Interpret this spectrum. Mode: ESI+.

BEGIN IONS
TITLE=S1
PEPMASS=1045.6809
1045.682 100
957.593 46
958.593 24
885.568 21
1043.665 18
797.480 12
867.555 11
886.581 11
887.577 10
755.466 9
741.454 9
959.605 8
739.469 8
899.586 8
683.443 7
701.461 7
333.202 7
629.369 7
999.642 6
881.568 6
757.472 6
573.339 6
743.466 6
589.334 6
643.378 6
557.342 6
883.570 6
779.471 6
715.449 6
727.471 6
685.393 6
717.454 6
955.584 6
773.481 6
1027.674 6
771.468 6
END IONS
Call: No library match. Formula: undetermined. Precursor loses H2O to 1027.674, C2H6O to 999.642. tR 493 s.

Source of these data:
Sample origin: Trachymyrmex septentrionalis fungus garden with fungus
MS platform: maXis
Study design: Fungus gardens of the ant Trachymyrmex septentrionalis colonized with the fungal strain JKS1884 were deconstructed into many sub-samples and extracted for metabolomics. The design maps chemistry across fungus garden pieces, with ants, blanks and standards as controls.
Sample metadata: method: C18 reverse phase, ESI positive, maXis Q-TOF; strain: JKS1884; material: fungus garden; extract: dichloromethane-methanol 2:1
Dataset: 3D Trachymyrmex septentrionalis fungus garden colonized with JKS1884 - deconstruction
